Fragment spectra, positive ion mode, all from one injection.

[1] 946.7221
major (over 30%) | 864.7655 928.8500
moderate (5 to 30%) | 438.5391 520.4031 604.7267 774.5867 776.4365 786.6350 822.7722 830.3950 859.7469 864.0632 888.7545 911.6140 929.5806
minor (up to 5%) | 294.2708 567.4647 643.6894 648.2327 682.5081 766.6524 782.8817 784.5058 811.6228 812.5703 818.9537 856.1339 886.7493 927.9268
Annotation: Tentative composition C52H100NO13+. A better scan would help confirm this. Some main peaks are unassigned, so the spectrum may be mixed. Retention 1398 s.

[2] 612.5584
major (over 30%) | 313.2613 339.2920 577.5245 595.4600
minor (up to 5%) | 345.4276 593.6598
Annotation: Composition C37H74NO5+; not identified further. Retention 1406 s.

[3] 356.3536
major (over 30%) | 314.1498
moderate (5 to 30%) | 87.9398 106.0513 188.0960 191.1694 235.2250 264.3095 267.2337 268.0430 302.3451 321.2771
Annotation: Tentative composition C22H46NO2+. Some main peaks are unassigned, so the spectrum may be mixed. Retention 1412 s.

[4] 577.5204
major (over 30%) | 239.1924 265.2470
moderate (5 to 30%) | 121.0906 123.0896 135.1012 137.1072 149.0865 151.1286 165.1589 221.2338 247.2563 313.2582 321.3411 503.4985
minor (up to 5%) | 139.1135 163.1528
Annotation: Composition C37H69O4+; not identified further. A better scan would help confirm this. Some main peaks are unassigned, so the spectrum may be mixed. Retention 1405 s.

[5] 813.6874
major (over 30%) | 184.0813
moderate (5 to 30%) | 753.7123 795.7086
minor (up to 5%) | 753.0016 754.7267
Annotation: Composition C47H94N2O6P+; not identified further. A better scan would help confirm this. Retention 1410 s.

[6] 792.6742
major (over 30%) | 612.6580 613.3205 630.6128 [C46H78+•]
moderate (5 to 30%) | 600.6477 [C42H82N+] 614.6858 749.5145
Annotation: Tentatively the lipid HexCer 42:2;O2 (C48H91NO8, [M+H-H2O]+). Estimated probability 0.65. Retention 1418 s.

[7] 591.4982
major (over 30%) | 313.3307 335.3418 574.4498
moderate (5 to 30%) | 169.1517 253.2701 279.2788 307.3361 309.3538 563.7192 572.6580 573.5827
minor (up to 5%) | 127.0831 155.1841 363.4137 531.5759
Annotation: Composition C35H68NaO5+; not identified further. Another ion of the same compound would help confirm this. Retention 1404 s.

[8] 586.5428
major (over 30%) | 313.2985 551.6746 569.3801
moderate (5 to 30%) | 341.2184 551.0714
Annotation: Composition C35H72NO5+; not identified further. Some main peaks are unassigned, so the spectrum may be mixed. Retention 1403 s.

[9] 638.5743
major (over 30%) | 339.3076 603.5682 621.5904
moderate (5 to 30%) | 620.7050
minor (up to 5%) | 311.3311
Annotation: Composition C39H76NO5+; not identified further. A better scan would help confirm this. Some main peaks are unassigned, so the spectrum may be mixed. Retention 1412 s.

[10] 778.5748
major (over 30%) | 120.9666 164.0090 [C2H8NNaO4P+] 262.2540 [C18H32N+] 279.2693 [C19H35O+] 637.5553 [C41H74NaO3+] 735.5327 [C41H77NaO7P+ loss of C2H5N] 778.5664 [C43H82NNaO7P+ precursor]
moderate (5 to 30%) | 95.0859 [C7H11+] 97.0651 [C6H9O+] 97.1015 [C7H13+] 107.0859 [C8H11+] 109.1016 [C8H13+] 121.1015 [C9H13+] 123.1173 [C9H15+] 135.1174 [C10H15+] 145.9983 [C2H6NNaO3P+] 146.9823 [C2H5NaO4P+] 167.9804 176.9931 [C3H7NaO5P+] 184.0740 386.2444 [C18H38NNaO4P+] 417.2396 [C19H39NaO6P+] 495.2864 [C25H45NaO6P+] 615.5734 653.6055 654.6083 655.5663 [C41H76NaO4+]
minor (up to 5%) | 93.0702 [C7H9+] 111.1172 149.1330 185.9909 250.2536 [C17H32N+] 261.2585 [C19H33+] 264.2695 469.2701
Annotation: Tentative composition C43H82NNaO7P+. Class: Glycerophospholipids. Estimated probability 0.81. Retention 1400 s.

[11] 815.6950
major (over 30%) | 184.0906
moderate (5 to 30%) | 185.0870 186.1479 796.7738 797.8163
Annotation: Tentative composition C47H94N2O6P+. What was isolated is the M+2 isotope of that ion. Retention 1415 s.

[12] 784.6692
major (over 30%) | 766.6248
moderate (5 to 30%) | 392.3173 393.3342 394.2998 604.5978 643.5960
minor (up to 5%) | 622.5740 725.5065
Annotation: Tentative composition C46H90NO8+. A better scan would help confirm this. Retention 1421 s.

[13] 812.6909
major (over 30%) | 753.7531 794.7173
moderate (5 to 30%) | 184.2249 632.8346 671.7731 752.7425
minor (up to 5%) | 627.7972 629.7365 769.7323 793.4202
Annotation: Tentative composition C48H92NO8+. What was isolated is the M+2 isotope of that ion. Retention 1421 s.

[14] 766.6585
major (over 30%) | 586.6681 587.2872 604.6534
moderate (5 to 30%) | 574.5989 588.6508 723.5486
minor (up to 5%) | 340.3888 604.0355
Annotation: Composition C46H88NO7+; not identified further. A better scan would help confirm this. Some main peaks are unassigned, so the spectrum may be mixed. Retention 1422 s.

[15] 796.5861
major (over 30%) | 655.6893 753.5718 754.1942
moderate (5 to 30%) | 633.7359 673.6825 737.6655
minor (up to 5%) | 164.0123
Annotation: Tentative composition C43H84NNaO8P+. A better scan would help confirm this. Some main peaks are unassigned, so the spectrum may be mixed. Retention 1417 s.

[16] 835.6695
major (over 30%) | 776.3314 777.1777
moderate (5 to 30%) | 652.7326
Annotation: Composition C47H93N2NaO6P+; not identified further. A better scan would help confirm this. Some main peaks are unassigned, so the spectrum may be mixed. Retention 1402 s.

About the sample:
Organism: Homo sapiens
Mass spectrometer: LTQ Orbitrap Velos
Sample metadata: time: 48 h; material: cells; treatment: viral protein NSP13 plasmid; strain: HEK293T
Project: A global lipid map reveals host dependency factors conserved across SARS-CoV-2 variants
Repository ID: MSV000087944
